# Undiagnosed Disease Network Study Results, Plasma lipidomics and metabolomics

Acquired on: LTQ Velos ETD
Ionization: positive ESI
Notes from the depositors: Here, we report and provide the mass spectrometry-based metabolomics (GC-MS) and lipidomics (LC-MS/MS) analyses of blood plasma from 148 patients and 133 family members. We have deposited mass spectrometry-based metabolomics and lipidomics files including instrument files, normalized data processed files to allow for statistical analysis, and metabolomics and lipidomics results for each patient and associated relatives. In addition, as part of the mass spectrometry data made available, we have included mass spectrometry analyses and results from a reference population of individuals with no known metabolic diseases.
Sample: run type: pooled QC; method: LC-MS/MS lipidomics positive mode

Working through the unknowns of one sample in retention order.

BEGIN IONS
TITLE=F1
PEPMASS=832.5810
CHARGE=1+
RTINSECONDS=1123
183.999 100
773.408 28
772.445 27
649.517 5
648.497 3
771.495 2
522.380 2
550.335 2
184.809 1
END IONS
Ion formula probably C46H84NNaO8P+.
Assigned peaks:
183.999: CH8NNaO6P+

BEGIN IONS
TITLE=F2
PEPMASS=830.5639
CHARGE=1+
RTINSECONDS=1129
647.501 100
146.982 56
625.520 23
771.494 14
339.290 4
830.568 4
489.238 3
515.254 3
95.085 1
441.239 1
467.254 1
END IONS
Ion C46H82NNaO8P+, likely [M+Na]+ of C46H82NO8P; structure open.
Assigned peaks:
146.982: C2H5NaO4P+
339.290: C21H39O3+
625.520: C41H69O4+
771.494: C43H73NaO8P+ (loss of C3H9N)
830.568: precursor

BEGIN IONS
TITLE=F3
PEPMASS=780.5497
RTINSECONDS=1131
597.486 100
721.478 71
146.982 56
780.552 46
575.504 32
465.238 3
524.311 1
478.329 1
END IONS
Ion C42H80NNaO8P+, likely [M+Na]+ of C42H80NO8P; structure open. Class: Glycerophospholipids.
Assigned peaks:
146.982: C2H5NaO4P+
575.504: C37H67O4+
721.478: C39H71NaO8P+ (loss of C3H9N)
780.552: precursor

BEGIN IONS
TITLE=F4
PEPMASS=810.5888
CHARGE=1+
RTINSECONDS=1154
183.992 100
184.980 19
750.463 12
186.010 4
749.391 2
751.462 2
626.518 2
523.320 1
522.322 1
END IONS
Ion formula probably C46H83NO8P+. What was isolated is the M+2 isotope of that ion.

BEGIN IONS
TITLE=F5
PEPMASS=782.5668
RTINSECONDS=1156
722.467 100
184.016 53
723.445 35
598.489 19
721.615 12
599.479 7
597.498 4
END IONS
Ion formula probably C44H81NO8P+. A better scan would help confirm this. Some main peaks are unassigned, so the spectrum may be mixed.

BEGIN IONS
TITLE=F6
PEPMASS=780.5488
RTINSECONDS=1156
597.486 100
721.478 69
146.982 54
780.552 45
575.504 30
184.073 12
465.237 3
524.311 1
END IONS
Ion C42H80NNaO8P+, likely [M+Na]+ of C42H80NO8P; structure open.
Assigned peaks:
146.982: C2H5NaO4P+
575.504: C37H67O4+
721.478: C39H71NaO8P+ (loss of C3H9N)
780.552: precursor

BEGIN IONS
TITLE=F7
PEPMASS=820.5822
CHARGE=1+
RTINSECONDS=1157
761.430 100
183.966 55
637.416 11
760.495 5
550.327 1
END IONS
Ion formula probably C47H83NO8P+. Some main peaks are unassigned, so the spectrum may be mixed.

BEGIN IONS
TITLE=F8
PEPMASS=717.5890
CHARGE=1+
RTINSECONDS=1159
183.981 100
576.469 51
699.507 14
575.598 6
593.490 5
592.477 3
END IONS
The ion is C40H82N2O6P+. A better scan would help confirm this.
